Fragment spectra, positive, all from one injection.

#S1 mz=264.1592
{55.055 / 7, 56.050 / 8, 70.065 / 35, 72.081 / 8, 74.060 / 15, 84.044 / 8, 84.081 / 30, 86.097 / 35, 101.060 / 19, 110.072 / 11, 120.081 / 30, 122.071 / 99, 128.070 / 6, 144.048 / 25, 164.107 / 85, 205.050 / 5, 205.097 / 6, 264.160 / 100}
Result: The ion is C15H22NO3+. tR 58 s.
Peak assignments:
- 264.160 = precursor
- 164.107 = C10H14NO+
- 128.070 = C6H10NO2+
- 120.081 = C8H10N+
- 101.060 = C5H9O2+
- 86.097 = C5H12N+
- 84.081 = C5H10N+
- 84.044 = C4H6NO+
- 74.060 = C3H8NO+
- 72.081 = C4H10N+
- 70.065 = C4H8N+
- 56.050 = C3H6N+
- 55.055 = C4H7+

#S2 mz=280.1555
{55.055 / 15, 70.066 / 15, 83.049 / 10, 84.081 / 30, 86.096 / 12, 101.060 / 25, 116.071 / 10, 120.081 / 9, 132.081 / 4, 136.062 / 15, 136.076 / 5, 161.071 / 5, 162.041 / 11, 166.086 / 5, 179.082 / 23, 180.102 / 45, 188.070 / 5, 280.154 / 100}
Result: Tentative composition C15H22NO4+. This scan alone may not settle the call. tR 59 s.
Peak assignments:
- 280.154 = precursor
- 180.102 = C10H14NO2+
- 166.086 = C9H12NO2+
- 136.076 = C8H10NO+
- 132.081 = C9H10N+
- 120.081 = C8H10N+
- 116.071 = C5H10NO2+
- 101.060 = C5H9O2+
- 86.096 = C5H12N+
- 84.081 = C5H10N+
- 83.049 = C5H7O+
- 70.066 = C4H8N+
- 55.055 = C4H7+

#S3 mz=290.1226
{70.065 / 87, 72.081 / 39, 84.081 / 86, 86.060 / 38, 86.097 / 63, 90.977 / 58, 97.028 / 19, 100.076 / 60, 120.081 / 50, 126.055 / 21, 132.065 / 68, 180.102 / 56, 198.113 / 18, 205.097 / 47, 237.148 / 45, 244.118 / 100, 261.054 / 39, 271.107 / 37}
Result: Likely formula C12H19NO7 ([M+H]+, ion C12H20NO7+). This scan alone may not settle the call. tR 59 s.
Peak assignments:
- 271.107 = C12H17NO6+•
- 244.118 = C11H18NO5+ (loss of CH2O2)
- 198.113 = C10H16NO3+ (loss of C2H4O4)
- 180.102 = C10H14NO2+
- 132.065 = C5H10NO3+
- 126.055 = C6H8NO2+
- 120.081 = C8H10N+
- 100.076 = C5H10NO+
- 97.028 = C5H5O2+
- 86.097 = C5H12N+
- 86.060 = C4H8NO+
- 84.081 = C5H10N+
- 72.081 = C4H10N+
- 70.065 = C4H8N+

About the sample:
Organism: Mus musculus
Mass spectrometer: Q Exactive
Study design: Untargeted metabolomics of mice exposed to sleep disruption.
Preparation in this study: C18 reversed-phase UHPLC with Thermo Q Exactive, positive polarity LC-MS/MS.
Strain: C57BL/6N
Method: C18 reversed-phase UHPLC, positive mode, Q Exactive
Treatment: sleep disruption (group not specified)
Project: ONR MouseStudy
Accession: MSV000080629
